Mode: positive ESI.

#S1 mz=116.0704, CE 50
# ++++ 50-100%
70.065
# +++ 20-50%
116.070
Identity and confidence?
Tentatively Proline, O=C(O)C1CCCN1 or a related isomer (C5H9NO2, [M+H]+). Eluted at 3.3 min.
Structure candidates for C5H9NO2 [M+H]+, most likely first: 0.45 Proline, O=C(O)C1CCCN1; 0.55 not listed
Annotated peaks: 116.070: C5H10NO2+ (precursor); 70.065: C4H8N+

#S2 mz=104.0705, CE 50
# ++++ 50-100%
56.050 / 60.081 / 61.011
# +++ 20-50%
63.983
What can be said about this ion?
Likely formula C4H9NO2 ([M+H]+, ion C4H10NO2+). The spectrum may be mixed. Eluted at 3.3 min.
Annotated peaks: 60.081: C3H10N+; 56.050: C3H6N+

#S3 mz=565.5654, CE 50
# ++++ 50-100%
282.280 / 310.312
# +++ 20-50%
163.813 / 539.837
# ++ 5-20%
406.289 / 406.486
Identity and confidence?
Ion formula C36H73N2O2+; adduct and structure open. A better scan would help confirm this. Eluted at 3.3 min.

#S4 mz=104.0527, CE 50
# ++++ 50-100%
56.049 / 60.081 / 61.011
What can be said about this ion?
Likely formula C4H9NS ([M+H]+, ion C4H10NS+). The spectrum may be mixed. Eluted at 3.3 min.
Annotated peaks: 61.011: C2H5S+; 60.081: C3H10N+; 56.049: C3H6N+

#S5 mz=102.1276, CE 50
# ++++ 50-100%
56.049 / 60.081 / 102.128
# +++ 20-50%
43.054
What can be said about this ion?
Ion formula C6H16N+; adduct and structure open. Eluted at 3.2 min.
Annotated peaks: 102.128: C6H16N+ (precursor); 60.081: C3H10N+; 43.054: C3H7+

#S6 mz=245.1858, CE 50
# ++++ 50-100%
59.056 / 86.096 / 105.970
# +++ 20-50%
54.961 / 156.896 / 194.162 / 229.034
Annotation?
Ion formula C12H25N2O3+; adduct and structure open. A better scan would help confirm this. Much of the strong signal is not assigned to this ion. Eluted at 3.3 min.

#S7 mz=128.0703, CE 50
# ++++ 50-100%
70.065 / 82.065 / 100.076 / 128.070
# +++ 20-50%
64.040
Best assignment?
Likely formula C6H9NO2 ([M+H]+, ion C6H10NO2+). Eluted at 3.3 min.
Annotated peaks: 128.070: C6H10NO2+ (precursor); 100.076: C5H10NO+; 82.065: C5H8N+; 70.065: C4H8N+; 64.040: CH6NO2+

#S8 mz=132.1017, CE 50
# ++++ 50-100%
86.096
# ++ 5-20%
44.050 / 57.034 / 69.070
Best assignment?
[M+H]+ of C6H13NO2; probably Leucine, CC(C)CC(N)C(=O)O or a near isomer. Likely class: Carboxylic acids and derivatives. Eluted at 3.2 min.
Structure candidates for C6H13NO2 [M+H]+, most likely first: 0.83 Leucine, CC(C)CC(N)C(=O)O; 0.17 not listed
Annotated peaks: 86.096: C5H12N+; 69.070: C5H9+; 57.034: C3H5O+; 44.050: C2H6N+

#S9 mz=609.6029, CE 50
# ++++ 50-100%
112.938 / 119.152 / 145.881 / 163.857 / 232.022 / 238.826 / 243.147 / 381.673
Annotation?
Reads as inorganic or metal-containing ion. Eluted at 3.3 min.

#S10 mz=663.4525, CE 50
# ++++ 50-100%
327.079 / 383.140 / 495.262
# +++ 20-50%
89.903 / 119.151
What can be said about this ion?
Ion formula C42H64O4P+; adduct and structure open. Eluted at 3.3 min.

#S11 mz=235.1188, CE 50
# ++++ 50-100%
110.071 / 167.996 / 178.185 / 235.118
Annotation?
Ion formula C11H15N4O2+; adduct and structure open. A better scan would help confirm this. Eluted at 3.2 min.

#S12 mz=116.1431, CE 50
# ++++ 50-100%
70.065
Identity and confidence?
Best ion formula, uncertain: C7H18N+. Much of the strong signal is not assigned to this ion. The spectrum may be mixed. Eluted at 3.2 min.

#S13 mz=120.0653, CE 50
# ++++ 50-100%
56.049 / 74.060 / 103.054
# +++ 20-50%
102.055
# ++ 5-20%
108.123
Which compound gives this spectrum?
Likely formula C4H9NO3 ([M+H]+, ion C4H10NO3+). Eluted at 3.2 min.
Structure candidates for C4H9NO3 [M+H]+, most likely first: 0.32 threonine, CC(O)C(N)C(=O)O; 0.06 Homoserine, NC(CCO)C(=O)O; 0.62 not listed
Annotated peaks: 102.055: C4H8NO2+; 74.060: C3H8NO+; 56.049: C3H6N+

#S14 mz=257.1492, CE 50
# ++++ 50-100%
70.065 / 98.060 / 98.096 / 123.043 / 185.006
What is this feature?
Likely formula C12H20N2O4 ([M+H]+, ion C12H21N2O4+). Likely class: Carboxylic acids and derivatives. A better scan would help confirm this. Eluted at 3.3 min.
Structure candidates for C12H20N2O4 [M+H]+, most likely first: 0.09 CCC(C)C(NC(=O)CN1CCCC1=O)C(=O)O; 0.05 CC(C)CC(NC(=O)C1CCCN1C=O)C(=O)O (in silico); 0.05 CCC(C)C(NC(=O)C1CCCN1C=O)C(=O)O (in silico); 0.03 CC(C)CC(NC(=O)CN1CCCC1=O)C(=O)O; 0.78 not listed
Annotated peaks: 123.043: C7H7O2+; 98.096: C6H12N+; 98.060: C5H8NO+; 70.065: C4H8N+

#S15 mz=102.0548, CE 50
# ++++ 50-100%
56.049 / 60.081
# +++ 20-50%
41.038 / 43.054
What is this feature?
Likely formula C4H7NO2 ([M+H]+, ion C4H8NO2+). The spectrum may be mixed. Eluted at 3.3 min.
Annotated peaks: 56.049: C3H6N+; 43.054: C3H7+; 41.038: C3H5+

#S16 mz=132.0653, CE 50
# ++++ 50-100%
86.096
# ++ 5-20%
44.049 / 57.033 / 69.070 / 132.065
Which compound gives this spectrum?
Ion formula C5H10NO3+; adduct and structure open. Much of the strong signal is not assigned to this ion. The spectrum may be mixed. Eluted at 3.3 min.

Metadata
Instrument: Thermo Orbitrap Exploris 240
This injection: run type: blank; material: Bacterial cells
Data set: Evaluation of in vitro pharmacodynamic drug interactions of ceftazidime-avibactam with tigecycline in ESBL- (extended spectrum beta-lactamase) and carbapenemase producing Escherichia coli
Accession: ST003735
